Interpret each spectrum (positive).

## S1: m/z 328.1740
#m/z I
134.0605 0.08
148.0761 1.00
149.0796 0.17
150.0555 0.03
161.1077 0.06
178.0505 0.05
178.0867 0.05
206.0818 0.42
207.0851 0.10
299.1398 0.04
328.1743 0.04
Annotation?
Likely formula C19H22N2O3 ([M+H]+, ion C19H23N2O3+). Class: Benzene and substituted derivatives. The selected precursor is its M+1 isotope peak. Confidence 0.91. Observed at 1297 s.

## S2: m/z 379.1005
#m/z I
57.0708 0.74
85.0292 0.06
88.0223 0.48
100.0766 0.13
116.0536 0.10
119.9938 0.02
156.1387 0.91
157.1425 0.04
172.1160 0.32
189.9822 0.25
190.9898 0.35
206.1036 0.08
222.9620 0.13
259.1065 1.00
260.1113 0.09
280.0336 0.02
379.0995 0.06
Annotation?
Formula candidates: C14H23N2O6S2+ 0.12. Fragments with one fitting formula: 100.0766 C5H10NO+, 85.0292 C4H5O2+, 57.0708 C4H9+. Observed at 1249 s.

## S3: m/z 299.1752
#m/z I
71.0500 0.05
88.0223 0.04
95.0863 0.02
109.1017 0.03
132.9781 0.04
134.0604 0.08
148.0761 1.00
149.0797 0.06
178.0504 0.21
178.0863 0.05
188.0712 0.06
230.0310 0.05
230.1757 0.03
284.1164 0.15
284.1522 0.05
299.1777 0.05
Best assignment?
Formula candidates: C18H23N2O2+ 0.10. Fragments with one fitting formula: 134.0604 C8H8NO+. Observed at 1241 s.

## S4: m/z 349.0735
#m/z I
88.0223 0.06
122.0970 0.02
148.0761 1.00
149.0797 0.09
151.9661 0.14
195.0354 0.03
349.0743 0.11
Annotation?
Formula candidates: C16H14N4NaO2S+ 0.10. Observed at 1349 s.

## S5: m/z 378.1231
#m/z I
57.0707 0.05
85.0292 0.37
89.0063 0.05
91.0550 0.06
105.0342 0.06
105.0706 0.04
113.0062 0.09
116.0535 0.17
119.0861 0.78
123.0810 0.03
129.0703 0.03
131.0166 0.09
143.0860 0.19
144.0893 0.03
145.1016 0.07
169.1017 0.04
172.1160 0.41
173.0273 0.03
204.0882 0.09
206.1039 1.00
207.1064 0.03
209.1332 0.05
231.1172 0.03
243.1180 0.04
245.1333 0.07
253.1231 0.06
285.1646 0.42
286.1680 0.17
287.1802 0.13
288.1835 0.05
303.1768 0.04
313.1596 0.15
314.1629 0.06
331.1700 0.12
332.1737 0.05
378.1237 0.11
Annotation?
Fragments with one fitting formula: 145.1016 C11H13+, 143.0860 C11H11+, 119.0861 C9H11+, 91.0550 C7H7+, 85.0292 C4H5O2+, 57.0707 C4H9+. Observed at 1514 s.

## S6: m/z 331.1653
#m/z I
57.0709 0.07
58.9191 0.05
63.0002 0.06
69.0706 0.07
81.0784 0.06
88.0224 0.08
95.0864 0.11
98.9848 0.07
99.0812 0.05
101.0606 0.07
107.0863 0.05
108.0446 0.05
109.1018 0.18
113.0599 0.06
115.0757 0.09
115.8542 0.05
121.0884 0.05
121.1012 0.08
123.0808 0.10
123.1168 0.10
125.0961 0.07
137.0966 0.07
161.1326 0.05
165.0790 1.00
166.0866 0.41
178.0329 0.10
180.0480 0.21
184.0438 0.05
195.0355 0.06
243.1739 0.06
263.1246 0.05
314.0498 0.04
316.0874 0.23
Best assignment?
Fragments with one fitting formula: 137.0966 C9H13O+, 123.0808 C8H11O+, 115.0757 C6H11O2+, 109.1018 C8H13+, 108.0446 C6H6NO+, 107.0863 C8H11+, 101.0606 C5H9O2+, 99.0812 C6H11O+, 95.0864 C7H11+, 69.0706 C5H9+. Observed at 1251 s.

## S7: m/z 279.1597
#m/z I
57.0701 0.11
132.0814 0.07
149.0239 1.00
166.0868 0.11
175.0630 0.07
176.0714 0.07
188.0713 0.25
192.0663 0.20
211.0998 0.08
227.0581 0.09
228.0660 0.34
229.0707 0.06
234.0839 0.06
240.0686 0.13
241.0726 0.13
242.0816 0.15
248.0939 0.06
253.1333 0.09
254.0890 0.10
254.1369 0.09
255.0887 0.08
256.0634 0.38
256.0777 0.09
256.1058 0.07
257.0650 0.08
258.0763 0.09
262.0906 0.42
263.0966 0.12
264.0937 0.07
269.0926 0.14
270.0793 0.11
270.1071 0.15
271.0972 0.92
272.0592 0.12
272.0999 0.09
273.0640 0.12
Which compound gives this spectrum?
The ion is C16H23O4+. Some main peaks are unassigned, so the spectrum may be mixed. Observed at 1237 s.

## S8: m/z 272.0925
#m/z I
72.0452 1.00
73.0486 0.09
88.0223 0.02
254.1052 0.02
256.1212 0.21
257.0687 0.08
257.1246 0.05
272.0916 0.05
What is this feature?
Formula candidates: C15H14NO4+ 0.55. If right, neutral C15H13NO4, [M+H]+. Fragments with one fitting formula: 72.0452 C3H6NO+. Observed at 1240 s.

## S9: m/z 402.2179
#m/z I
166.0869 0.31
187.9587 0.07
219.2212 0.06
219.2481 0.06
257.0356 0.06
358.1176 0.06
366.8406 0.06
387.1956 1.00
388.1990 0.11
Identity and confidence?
Formula candidates: C25H28N3O2+ 0.62. If right, neutral C25H27N3O2, [M+H]+. Observed at 1240 s.

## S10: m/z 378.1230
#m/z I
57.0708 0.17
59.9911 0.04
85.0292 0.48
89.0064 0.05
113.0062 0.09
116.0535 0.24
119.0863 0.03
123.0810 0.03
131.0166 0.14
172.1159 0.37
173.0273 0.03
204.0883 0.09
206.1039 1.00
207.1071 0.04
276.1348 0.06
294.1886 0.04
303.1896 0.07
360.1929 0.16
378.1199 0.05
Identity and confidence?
Formula candidates: C15H24NO8S+ 0.41. Fragments with one fitting formula: 85.0292 C4H5O2+, 57.0708 C4H9+. Observed at 1462 s.

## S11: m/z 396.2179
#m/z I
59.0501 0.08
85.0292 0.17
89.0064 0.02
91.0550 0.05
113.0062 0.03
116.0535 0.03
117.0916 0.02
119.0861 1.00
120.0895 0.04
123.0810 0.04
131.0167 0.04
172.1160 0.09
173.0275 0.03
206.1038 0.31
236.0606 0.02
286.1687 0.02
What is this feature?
Fragments with one fitting formula: 119.0861 C9H11+, 85.0292 C4H5O2+, 59.0501 C3H7O+. Observed at 1520 s.

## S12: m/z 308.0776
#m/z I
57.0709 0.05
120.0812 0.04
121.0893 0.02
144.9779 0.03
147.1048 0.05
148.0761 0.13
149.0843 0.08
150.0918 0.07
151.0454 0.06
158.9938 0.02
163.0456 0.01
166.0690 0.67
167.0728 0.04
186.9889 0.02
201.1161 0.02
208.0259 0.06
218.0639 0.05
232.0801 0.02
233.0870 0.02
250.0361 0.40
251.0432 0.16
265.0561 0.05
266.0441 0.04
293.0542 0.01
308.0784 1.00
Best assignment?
Ion formula probably C15H18NO2S2+. Confidence 0.66. Observed at 1296 s.
Peaks:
308.0784 precursor
250.0361 C12H12NOS2+
218.0639 C12H12NOS+
208.0259 C10H10NS2+
166.0690 C9H12NS+
150.0918 C9H12NO+
149.0843 C9H11NO+•
148.0761 C9H10NO+
144.9779 C5H5OS2+
120.0812 C8H10N+
57.0709 C4H9+

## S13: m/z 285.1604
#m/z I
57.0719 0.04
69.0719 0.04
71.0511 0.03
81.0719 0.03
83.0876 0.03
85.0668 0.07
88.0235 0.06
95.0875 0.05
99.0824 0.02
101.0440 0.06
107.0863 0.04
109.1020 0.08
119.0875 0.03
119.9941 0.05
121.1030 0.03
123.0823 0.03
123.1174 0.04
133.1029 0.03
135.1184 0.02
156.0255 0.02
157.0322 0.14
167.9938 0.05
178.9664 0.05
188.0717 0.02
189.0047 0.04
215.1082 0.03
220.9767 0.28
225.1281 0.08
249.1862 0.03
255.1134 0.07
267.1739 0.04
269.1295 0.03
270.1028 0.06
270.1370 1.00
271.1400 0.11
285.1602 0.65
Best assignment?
The ion is C17H21N2O2+. This scan alone may not settle the call. Confidence 0.97. Observed at 1420 s.
Peaks:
285.1602 precursor
270.1370 C16H18N2O2+•
255.1134 C15H15N2O2+
225.1281 C16H17O+
123.1174 C9H15+
109.1020 C8H13+

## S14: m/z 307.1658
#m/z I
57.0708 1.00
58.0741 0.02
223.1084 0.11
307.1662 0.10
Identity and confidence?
Ion formula probably C16H23N2O4+. Confidence 0.77. Observed at 1430 s.
Peaks:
307.1662 precursor
223.1084 C11H15N2O3+
57.0708 C4H9+

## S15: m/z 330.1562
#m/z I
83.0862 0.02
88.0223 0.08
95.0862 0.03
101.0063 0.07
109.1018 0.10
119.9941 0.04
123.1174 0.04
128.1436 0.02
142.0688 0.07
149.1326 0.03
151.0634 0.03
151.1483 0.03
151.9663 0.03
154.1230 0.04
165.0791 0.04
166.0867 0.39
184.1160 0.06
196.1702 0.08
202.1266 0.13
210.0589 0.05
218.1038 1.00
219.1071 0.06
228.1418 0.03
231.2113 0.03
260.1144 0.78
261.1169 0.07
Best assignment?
Formula candidates: C16H28NO2S2+ 0.78; C15H24NO7+ 0.10. If right, neutral C16H27NO2S2, [M+H]+. Under C16H28NO2S2+: fragment formulas: 260.1144 C12H22NOS2+, 218.1038 C10H20NS2+, 210.0589 C10H12NO2S+, 202.1266 C10H20NOS+, 196.1702 C12H22NO+, 184.1160 C10H18NS+, 166.0867 C9H12NO2+, 154.1230 C9H16NO+, 142.0688 C7H12NS+, 123.1174 C9H15+, 109.1018 C8H13+, 101.0063 C4H5OS+, 88.0223 C3H6NS+. Observed at 1401 s.

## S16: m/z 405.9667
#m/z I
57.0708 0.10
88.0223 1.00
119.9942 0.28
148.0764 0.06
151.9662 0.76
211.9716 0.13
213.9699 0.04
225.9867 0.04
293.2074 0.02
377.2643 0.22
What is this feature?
Formula candidates: C13H10Cl2N3O6S+ 0.10. Observed at 1512 s.

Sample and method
Source given for the study: environmental samples
Study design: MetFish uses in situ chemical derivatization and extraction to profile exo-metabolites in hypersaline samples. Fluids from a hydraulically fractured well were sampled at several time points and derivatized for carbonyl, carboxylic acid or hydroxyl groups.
Sample metadata: method: hydroxyl derivatization
Project: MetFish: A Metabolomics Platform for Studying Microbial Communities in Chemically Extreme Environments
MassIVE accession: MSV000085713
